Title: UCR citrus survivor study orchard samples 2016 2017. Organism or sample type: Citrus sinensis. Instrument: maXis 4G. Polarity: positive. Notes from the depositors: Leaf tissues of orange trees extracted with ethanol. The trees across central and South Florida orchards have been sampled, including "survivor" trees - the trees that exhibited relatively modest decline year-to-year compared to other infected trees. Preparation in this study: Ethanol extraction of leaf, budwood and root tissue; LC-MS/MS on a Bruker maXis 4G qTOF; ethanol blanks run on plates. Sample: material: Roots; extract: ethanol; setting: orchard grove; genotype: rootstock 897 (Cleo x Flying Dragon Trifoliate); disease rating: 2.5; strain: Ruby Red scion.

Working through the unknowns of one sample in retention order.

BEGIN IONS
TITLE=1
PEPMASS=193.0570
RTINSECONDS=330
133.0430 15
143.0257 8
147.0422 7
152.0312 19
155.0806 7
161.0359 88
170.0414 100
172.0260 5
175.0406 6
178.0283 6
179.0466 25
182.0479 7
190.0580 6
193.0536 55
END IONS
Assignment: Reads as calcium adduct ion (CaC6H17O2S+). Confidence 0.59.

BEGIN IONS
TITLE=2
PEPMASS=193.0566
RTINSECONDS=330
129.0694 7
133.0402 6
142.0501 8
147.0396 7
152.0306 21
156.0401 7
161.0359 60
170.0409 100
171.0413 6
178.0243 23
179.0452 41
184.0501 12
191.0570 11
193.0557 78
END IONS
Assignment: Reads as calcium adduct ion (CaC6H17O2S+). Confidence 0.59.

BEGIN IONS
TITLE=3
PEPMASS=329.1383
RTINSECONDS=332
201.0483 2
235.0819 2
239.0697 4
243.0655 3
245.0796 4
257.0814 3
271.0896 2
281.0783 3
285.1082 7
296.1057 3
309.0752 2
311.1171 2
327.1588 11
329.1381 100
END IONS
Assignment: Ion formula probably C19H21O5+.

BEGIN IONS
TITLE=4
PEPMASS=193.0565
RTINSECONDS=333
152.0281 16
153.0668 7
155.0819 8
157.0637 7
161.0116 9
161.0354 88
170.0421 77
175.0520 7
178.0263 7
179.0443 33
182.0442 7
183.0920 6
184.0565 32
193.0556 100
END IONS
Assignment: Reads as calcium adduct ion (CaC6H17O2S+). Confidence 0.59.

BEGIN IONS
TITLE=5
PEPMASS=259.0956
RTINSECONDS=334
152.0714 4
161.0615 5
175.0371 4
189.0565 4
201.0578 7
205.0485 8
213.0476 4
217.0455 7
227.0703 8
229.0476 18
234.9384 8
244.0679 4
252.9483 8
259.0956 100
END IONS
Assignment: Likely formula C15H14O4 ([M+H]+, ion C15H15O4+).

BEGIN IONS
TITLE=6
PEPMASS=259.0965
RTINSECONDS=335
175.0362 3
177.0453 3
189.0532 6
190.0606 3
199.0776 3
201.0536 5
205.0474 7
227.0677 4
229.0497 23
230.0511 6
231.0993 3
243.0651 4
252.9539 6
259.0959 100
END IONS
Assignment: [M+H]+ of C15H14O4; a weak lead is Xanthoxyletin, COc1c2c(cc3oc(=O)ccc13)OC(C)(C)C=C2 or something close to it. Likely class: Coumarins and derivatives. Confidence 0.58.
Fragment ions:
189.0532 C11H9O3+ (C4H6O lost)
201.0536 C12H9O3+ (C3H6O lost)
205.0474 C11H9O4+ (C4H6 lost)
227.0677 C14H11O3+ (CH4O lost)
229.0497 C13H9O4+ (C2H6 lost)
231.0993 C14H15O3+ (CO lost)
243.0651 C14H11O4+ (CH4 lost)
259.0959 C15H15O4+ (precursor)
Chance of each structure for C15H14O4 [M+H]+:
4-methoxy-8,8-dimethylpyrano[2,3-f]chromen-2-one, COc1cc(=O)oc2c3c(ccc12)OC(C)(C)C=C3: 0.14
Alloxanthoxyletin, COc1cc2oc(=O)ccc2c2c1C=CC(C)(C)O2: 0.08
Xanthoxyletin, COc1c2c(cc3oc(=O)ccc13)OC(C)(C)C=C2: 0.08
3-methoxy-8,8-dimethylpyrano[2,3-f]chromen-2-one, COc1cc2ccc3c(c2oc1=O)C=CC(C)(C)O3: 0.04
5-Methoxyseselin, COc1cc2c(c3oc(=O)ccc13)C=CC(C)(C)O2: 0.04
other: 0.62

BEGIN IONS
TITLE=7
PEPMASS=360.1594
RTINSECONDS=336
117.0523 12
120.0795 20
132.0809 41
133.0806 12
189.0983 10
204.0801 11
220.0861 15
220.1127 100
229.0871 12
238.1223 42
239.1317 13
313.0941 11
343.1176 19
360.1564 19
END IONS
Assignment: Likely formula C23H21NO3 ([M+H]+, ion C23H22NO3+). A better scan would help confirm this. Confidence 0.70.
Fragment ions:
120.0795 C8H10N+
132.0809 C9H10N+
204.0801 C15H10N+
220.1127 C16H14N+
238.1223 C16H16NO+
360.1564 C23H22NO3+ (precursor)
Chance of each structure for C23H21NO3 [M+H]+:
(2,3-diphenylmorpholin-2-yl) benzoate, O=C(OC1(c2ccccc2)OCCNC1c1ccccc1)c1ccccc1: 0.30
[2-(2,5-dimethylanilino)-2-oxo-1-phenylethyl] benzoate, Cc1ccc(C)c(NC(=O)C(OC(=O)c2ccccc2)c2ccccc2)c1: 0.06
other: 0.64

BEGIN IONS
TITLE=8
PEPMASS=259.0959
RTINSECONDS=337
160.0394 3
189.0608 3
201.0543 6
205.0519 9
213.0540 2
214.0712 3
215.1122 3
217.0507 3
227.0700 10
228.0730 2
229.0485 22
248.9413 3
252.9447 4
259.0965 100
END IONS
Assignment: [M+H]+ of C15H14O4; a weak lead is Xanthoxyletin, COc1c2c(cc3oc(=O)ccc13)OC(C)(C)C=C2 or something close to it. Likely class: Coumarins and derivatives. Confidence 0.55.
Fragment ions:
201.0543 C12H9O3+ (C3H6O lost)
213.0540 C13H9O3+ (C2H6O lost)
227.0700 C14H11O3+ (CH4O lost)
229.0485 C13H9O4+ (C2H6 lost)
259.0965 C15H15O4+ (precursor)
Chance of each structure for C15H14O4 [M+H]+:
Xanthoxyletin, COc1c2c(cc3oc(=O)ccc13)OC(C)(C)C=C2: 0.10
4-methoxy-8,8-dimethylpyrano[2,3-f]chromen-2-one, COc1cc(=O)oc2c3c(ccc12)OC(C)(C)C=C3: 0.08
Alloxanthoxyletin, COc1cc2oc(=O)ccc2c2c1C=CC(C)(C)O2: 0.06
5-Methoxyseselin, COc1cc2c(c3oc(=O)ccc13)C=CC(C)(C)O2: 0.05
other: 0.71

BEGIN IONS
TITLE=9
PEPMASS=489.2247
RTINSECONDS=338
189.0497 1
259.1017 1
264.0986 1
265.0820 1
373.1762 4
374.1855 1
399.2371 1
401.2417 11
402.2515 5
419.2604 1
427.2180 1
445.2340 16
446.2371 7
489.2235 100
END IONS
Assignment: Likely formula C28H34O6 ([M+Na]+, ion C28H34NaO6+). Confidence 0.84.
Fragment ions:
189.0497 C9H10NaO3+
265.0820 C15H14NaO3+
401.2417 C26H34NaO2+ (C2O4 lost)
445.2340 C27H34NaO4+ (CO2 lost)
489.2235 C28H34NaO6+ (precursor)

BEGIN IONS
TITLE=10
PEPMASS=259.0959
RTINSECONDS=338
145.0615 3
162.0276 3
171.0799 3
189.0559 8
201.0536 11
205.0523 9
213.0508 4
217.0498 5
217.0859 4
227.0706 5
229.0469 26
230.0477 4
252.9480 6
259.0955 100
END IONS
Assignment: [M+H]+ of C15H14O4; a weak lead is Xanthoxyletin, COc1c2c(cc3oc(=O)ccc13)OC(C)(C)C=C2 or something close to it. Confidence 0.58.
Fragment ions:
171.0799 C12H11O+ (C3H4O3 lost)
201.0536 C12H9O3+ (C3H6O lost)
217.0498 C12H9O4+ (C3H6 lost)
217.0859 C13H13O3+ (C2H2O lost)
227.0706 C14H11O3+ (CH4O lost)
229.0469 C13H9O4+ (C2H6 lost)
259.0955 C15H15O4+ (precursor)
Chance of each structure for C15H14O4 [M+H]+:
4-methoxy-8,8-dimethylpyrano[2,3-f]chromen-2-one, COc1cc(=O)oc2c3c(ccc12)OC(C)(C)C=C3: 0.18
5-Methoxyseselin, COc1cc2c(c3oc(=O)ccc13)C=CC(C)(C)O2: 0.07
Xanthoxyletin, COc1c2c(cc3oc(=O)ccc13)OC(C)(C)C=C2: 0.05
Alloxanthoxyletin, COc1cc2oc(=O)ccc2c2c1C=CC(C)(C)O2: 0.03
5-methoxy-2,2-dimethylpyrano[3,2-h]chromen-9-one, COc1cc2ccc(=O)oc2c2c1C=CC(C)(C)O2: 0.03
other: 0.64

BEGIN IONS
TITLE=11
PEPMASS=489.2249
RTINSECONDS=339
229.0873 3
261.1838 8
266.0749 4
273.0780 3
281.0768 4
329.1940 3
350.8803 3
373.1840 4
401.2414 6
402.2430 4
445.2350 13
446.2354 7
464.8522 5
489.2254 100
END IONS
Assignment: Composition C28H34NaO6+; not identified further. A better scan would help confirm this.

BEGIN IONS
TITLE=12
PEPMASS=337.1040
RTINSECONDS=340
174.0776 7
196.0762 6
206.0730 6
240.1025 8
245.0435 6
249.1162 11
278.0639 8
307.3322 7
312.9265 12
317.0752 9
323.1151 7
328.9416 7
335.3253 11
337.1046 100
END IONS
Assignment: Composition C18H18NaO5+; not identified further. This ion alone may not settle the call.

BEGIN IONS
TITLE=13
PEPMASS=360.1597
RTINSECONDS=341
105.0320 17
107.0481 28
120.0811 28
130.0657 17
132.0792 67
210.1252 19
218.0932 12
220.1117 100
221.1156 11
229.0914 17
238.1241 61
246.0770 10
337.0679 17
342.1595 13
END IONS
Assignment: Likely formula C23H21NO3 ([M+H]+, ion C23H22NO3+). Confidence 0.75.
Fragment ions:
105.0320 C7H5O+
107.0481 C7H7O+
120.0811 C8H10N+
130.0657 C9H8N+
132.0792 C9H10N+
210.1252 C15H16N+
220.1117 C16H14N+
Chance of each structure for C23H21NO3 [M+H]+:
(2,3-diphenylmorpholin-2-yl) benzoate, O=C(OC1(c2ccccc2)OCCNC1c1ccccc1)c1ccccc1: 0.48
[2-(2,5-dimethylanilino)-2-oxo-1-phenylethyl] benzoate, Cc1ccc(C)c(NC(=O)C(OC(=O)c2ccccc2)c2ccccc2)c1: 0.09
other: 0.43

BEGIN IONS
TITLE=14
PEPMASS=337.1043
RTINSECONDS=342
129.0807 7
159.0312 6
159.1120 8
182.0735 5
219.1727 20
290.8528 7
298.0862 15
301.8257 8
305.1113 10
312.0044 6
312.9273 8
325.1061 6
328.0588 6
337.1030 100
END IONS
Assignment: Ion formula probably C18H18NaO5+. This ion alone may not settle the call.

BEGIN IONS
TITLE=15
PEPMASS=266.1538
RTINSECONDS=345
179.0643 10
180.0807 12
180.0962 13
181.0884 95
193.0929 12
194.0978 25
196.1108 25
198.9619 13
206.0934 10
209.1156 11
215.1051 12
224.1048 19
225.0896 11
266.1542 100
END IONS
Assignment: Likely formula C18H19NO ([M+H]+, ion C18H20NO+). Confidence 0.83.
Fragment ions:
180.0807 C13H10N+ (C5H10O lost)
196.1108 C14H14N+ (C4H6O lost)
224.1048 C15H14NO+ (C3H6 lost)
266.1542 C18H20NO+ (precursor)

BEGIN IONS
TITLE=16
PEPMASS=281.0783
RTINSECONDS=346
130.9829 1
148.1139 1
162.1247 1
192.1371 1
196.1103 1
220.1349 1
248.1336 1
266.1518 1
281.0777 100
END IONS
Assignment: Ion formula probably C15H14NaO4+. A better scan would help confirm this.

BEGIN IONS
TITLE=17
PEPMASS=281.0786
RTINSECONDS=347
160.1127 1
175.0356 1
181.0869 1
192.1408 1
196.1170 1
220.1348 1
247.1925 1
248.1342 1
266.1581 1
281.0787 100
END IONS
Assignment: Ion formula probably C15H14NaO4+. A better scan would help confirm this.

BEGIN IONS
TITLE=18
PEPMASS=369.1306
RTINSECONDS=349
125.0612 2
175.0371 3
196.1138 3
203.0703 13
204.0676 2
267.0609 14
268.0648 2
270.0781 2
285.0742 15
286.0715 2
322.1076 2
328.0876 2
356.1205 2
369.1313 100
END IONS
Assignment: Likely formula C19H22O6 ([M+Na]+, ion C19H22NaO6+). Confidence 0.82.
Fragment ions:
203.0703 C12H11O3+
267.0609 C14H12NaO4+
369.1313 C19H22NaO6+ (precursor)
Chance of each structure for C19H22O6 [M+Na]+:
CC(C)CC(=O)OC1c2c(ccc3ccc(=O)oc23)OC(C)(C)C1O: 0.14
CCC(C)C(=O)OC1c2c(ccc3ccc(=O)oc23)OC(C)(C)C1O: 0.05
CC(C)CC(=O)OC1C(O)c2c(ccc3ccc(=O)oc23)OC1(C)C: 0.05
other: 0.76

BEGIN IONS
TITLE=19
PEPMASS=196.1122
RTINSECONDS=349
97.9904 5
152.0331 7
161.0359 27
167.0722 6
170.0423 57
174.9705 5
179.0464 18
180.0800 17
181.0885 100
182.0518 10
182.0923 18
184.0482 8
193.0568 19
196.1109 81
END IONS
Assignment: Ion formula probably C14H14N+.

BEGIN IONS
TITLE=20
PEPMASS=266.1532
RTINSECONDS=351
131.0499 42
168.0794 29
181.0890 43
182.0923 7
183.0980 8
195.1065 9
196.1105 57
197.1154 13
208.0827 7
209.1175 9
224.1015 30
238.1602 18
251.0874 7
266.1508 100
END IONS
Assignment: Likely formula C18H19NO ([M+H]+, ion C18H20NO+). Confidence 0.89.
Fragment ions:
131.0499 C9H7O+
168.0794 C12H10N+ (C6H10O lost)
196.1105 C14H14N+ (C4H6O lost)
266.1508 C18H20NO+ (precursor)

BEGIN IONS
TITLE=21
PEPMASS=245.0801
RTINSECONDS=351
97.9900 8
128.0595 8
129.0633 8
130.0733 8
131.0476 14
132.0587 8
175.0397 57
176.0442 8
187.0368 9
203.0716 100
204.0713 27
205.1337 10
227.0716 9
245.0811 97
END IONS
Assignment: Composition C14H13O4+; not identified further. A better scan would help confirm this.

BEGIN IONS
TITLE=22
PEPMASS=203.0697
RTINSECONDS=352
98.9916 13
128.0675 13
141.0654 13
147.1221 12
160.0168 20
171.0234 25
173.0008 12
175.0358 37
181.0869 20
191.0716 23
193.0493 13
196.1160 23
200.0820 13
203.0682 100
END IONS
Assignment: Ion formula probably C12H11O3+. A better scan would help confirm this. Some main peaks are unassigned, so the spectrum may be mixed.

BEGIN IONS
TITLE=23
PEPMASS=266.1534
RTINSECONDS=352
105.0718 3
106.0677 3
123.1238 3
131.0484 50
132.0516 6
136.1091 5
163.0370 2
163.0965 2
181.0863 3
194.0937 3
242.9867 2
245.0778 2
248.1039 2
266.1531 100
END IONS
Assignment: Ion formula probably C18H20NO+. Confidence 0.89.
Fragment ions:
131.0484 C9H7O+
194.0937 C14H12N+ (C4H8O lost)
266.1531 C18H20NO+ (precursor)

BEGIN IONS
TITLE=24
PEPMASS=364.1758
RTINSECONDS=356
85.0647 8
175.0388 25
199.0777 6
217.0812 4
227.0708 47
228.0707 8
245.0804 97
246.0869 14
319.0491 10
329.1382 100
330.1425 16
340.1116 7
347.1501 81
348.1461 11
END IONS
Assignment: [M+NH4]+ of C19H22O6; a weak lead is CC(C)CC(=O)OC1C(O)c2c(ccc3ccc(=O)oc23)OC1(C)C or something close to it. Likely class: Coumarins and derivatives. Confidence 0.51.
Fragment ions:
85.0647 C5H9O+
175.0388 C10H7O3+
245.0804 C14H13O4+
329.1382 C19H21O5+ (H2O + NH3 lost)
347.1501 C19H23O6+ (NH3 lost)
Chance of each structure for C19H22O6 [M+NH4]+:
CC(C)CC(=O)OC1C(O)c2c(ccc3ccc(=O)oc23)OC1(C)C: 0.34
CC(C)CC(=O)OC1c2c(ccc3ccc(=O)oc23)OC(C)(C)C1O: 0.08
CCC(C)C(=O)OC1C(O)c2c(ccc3ccc(=O)oc23)OC1(C)C: 0.06
CCC(C)C(=O)OC1c2c(ccc3ccc(=O)oc23)OC(C)(C)C1O: 0.03
other: 0.49

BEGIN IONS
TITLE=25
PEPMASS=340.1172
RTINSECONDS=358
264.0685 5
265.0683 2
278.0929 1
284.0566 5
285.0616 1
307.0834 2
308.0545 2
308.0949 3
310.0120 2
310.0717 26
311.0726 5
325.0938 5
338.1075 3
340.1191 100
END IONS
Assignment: Likely formula C19H17NO5 ([M+H]+, ion C19H18NO5+). A better scan would help confirm this. Confidence 0.76.
Fragment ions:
310.0717 C17H12NO5+ (C2H6 lost)
340.1191 C19H18NO5+ (precursor)

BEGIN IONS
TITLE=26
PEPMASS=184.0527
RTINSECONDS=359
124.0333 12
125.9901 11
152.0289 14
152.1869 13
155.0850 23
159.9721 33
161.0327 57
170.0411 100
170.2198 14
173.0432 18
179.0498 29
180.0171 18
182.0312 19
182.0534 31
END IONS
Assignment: Formula: undetermined. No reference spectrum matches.

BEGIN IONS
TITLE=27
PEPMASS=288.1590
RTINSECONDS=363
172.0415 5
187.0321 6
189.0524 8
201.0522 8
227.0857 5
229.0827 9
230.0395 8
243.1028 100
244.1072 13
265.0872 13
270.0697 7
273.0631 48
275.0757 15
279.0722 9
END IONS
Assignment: Composition C17H22NO3+; not identified further.

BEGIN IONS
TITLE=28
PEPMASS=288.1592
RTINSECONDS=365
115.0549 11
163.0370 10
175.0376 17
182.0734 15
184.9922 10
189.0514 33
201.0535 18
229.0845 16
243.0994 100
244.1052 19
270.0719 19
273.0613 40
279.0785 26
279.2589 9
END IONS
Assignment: Ion formula probably C17H22NO3+. Confidence 0.84.
Fragment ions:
115.0549 C9H7+
163.0370 C9H7O3+
175.0376 C10H7O3+
201.0535 C12H9O3+ (C5H13N lost)
229.0845 C14H13O3+ (C3H9N lost)
243.0994 C15H15O3+ (C2H7N lost)

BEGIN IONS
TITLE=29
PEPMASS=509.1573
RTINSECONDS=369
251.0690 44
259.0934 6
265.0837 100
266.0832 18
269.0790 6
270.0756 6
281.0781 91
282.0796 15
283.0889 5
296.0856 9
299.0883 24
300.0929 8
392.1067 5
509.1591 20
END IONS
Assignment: Likely formula C29H26O7 ([M+Na]+, ion C29H26NaO7+). Confidence 0.89.
Fragment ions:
251.0690 C16H11O3+
509.1591 C29H26NaO7+ (precursor)
